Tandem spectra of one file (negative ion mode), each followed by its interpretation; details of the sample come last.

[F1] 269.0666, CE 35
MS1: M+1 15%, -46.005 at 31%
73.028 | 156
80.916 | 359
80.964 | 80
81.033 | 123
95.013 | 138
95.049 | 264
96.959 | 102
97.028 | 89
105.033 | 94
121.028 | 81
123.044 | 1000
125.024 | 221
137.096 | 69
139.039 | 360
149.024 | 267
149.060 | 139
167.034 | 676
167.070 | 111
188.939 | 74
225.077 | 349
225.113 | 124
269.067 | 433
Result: Tentative composition C12H13O7-. Elutes at 2.4 min.

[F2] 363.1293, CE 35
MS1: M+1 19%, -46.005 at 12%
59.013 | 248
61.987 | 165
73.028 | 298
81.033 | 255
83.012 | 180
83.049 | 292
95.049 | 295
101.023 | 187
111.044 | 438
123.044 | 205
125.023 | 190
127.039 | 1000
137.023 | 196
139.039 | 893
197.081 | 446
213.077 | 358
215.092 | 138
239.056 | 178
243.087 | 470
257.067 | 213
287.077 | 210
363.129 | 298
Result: Ion formula C15H23O10-; adduct and structure open. Elutes at 2.4 min.

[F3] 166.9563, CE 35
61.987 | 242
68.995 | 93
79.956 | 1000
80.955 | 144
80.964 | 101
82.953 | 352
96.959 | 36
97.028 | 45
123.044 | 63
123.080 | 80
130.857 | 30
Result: Likely inorganic or metal-containing ion. The spectrum may be mixed. Elutes at 2.7 min.

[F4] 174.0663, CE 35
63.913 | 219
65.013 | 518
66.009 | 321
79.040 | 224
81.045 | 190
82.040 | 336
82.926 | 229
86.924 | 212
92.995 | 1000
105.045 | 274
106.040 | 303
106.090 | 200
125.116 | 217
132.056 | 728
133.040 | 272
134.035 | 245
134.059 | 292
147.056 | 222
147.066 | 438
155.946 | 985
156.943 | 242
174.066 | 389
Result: Neutral losses: HCN to 147.056, C2H2O to 132.056. By mass alone: 79.040 C2H7O3-. Elutes at 2.7 min.

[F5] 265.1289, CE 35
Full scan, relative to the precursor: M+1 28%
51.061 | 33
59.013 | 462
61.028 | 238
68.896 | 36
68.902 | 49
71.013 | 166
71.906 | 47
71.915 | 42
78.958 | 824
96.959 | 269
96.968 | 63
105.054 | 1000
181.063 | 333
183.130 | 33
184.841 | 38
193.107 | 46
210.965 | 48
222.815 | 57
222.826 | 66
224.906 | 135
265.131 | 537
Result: Ion C11H21O7-, likely [M-H]- of C11H22O7; structure open. Elutes at 3.3 min.

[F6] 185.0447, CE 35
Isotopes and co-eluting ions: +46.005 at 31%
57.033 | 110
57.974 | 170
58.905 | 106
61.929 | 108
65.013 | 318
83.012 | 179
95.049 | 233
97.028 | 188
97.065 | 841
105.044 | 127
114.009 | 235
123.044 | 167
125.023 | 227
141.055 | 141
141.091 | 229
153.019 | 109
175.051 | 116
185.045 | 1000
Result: Tentative composition C8H9O5-. This scan alone may not settle the call. Elutes at 3.3 min.

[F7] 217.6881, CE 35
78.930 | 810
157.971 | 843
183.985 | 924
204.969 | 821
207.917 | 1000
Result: Likely inorganic or metal-containing ion. Elutes at 3.4 min.

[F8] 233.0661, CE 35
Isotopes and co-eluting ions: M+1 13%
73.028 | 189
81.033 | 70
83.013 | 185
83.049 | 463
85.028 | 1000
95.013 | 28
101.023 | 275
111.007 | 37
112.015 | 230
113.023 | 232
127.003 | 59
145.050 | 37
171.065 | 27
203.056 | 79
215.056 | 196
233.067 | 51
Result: Tentative composition C9H13O7-. Elutes at 3.9 min.

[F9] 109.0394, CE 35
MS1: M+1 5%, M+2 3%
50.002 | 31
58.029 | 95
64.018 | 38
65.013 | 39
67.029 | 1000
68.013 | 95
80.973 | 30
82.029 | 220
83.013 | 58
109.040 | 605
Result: Neutral losses: HCN to 82.029, C2H2O to 67.029. Elutes at 4.0 min.

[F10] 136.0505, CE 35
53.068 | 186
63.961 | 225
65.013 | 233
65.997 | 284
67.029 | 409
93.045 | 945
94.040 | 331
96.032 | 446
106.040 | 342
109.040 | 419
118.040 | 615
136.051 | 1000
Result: Neutral losses: H2O to 118.040, HCN to 109.040, CH2O to 106.040, HNCO to 93.045. Elutes at 5.0 min.

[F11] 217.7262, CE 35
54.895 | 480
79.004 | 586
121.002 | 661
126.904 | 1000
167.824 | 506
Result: Likely inorganic or metal-containing ion. Elutes at 5.5 min.

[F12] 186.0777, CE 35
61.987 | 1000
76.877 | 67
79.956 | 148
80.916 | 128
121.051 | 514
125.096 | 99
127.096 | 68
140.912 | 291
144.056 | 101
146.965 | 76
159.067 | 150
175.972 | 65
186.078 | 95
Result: Tentative composition C9H8N5-. The call may need more than this one scan. Much of the strong signal is not assigned to this ion. Elutes at 5.9 min.

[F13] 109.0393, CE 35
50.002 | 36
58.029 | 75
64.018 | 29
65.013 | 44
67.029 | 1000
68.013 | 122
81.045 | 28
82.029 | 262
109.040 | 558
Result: Neutral losses: HCN to 82.029, C2H2O to 67.029. Elutes at 6.5 min.

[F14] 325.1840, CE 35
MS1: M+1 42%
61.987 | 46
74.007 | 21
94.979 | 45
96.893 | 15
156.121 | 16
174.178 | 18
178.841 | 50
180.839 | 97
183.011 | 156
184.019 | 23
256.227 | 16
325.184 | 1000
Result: Tentative composition C18H29O3S-. Elutes at 6.6 min.

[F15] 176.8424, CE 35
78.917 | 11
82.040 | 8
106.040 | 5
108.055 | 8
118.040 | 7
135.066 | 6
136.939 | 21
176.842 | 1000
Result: Likely inorganic or metal-containing ion. This scan alone may not settle the call. Elutes at 6.9 min.

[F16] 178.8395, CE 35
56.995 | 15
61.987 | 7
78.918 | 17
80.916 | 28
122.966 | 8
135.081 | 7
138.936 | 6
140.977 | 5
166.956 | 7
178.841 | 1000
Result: Likely inorganic or metal-containing ion. Elutes at 7.4 min.

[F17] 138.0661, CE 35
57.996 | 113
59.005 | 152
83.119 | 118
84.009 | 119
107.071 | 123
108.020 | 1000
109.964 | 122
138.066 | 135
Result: By mass alone: 108.020 C4H2N3O-. The spectrum may be mixed. Elutes at 7.9 min.

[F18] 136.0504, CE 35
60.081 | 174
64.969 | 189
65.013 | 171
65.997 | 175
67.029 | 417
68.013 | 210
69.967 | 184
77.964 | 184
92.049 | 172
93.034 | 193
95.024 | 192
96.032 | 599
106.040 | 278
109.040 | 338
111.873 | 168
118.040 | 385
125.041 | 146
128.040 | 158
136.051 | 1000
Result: Neutral losses: H2O to 118.040, HCN to 109.040, CH2O to 106.040. Elutes at 8.1 min.

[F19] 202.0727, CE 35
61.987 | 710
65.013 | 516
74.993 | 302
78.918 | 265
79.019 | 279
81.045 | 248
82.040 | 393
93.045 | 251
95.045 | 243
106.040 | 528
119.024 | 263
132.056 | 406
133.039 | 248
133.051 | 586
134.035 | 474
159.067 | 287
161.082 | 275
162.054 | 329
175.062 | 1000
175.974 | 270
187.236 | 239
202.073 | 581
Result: Neutral losses: HCN to 175.062, HNCO to 159.067. By mass alone: 159.067 C7H11O4-, 79.019 C5H3O-. Elutes at 8.3 min.

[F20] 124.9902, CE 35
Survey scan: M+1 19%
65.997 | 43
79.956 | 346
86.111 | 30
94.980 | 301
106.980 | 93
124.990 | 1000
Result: Likely inorganic or metal-containing ion. Elutes at 9.1 min.

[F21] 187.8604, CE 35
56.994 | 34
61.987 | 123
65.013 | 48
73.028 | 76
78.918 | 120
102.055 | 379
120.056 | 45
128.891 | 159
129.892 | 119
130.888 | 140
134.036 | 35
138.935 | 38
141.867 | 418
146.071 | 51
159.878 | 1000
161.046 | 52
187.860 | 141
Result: Likely inorganic or metal-containing ion. Elutes at 9.8 min.

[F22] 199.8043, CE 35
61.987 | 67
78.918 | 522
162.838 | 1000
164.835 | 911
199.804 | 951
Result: Likely inorganic or metal-containing ion. Elutes at 9.8 min.

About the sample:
Instrument: Q Exactive
Study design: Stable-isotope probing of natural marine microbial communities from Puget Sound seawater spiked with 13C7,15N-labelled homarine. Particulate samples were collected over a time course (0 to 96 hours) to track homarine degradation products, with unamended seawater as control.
Method: HILIC negative mode DDA
Dose: 90 nM
Setting: Puget Sound seawater, 8 m depth, summer
Material: marine particulate matter on filter
Treatment: 13C7,15N-labelled homarine
Latitude and longitude as deposited: 48.15 N, 123.01 W
Time: 6 hours
Title: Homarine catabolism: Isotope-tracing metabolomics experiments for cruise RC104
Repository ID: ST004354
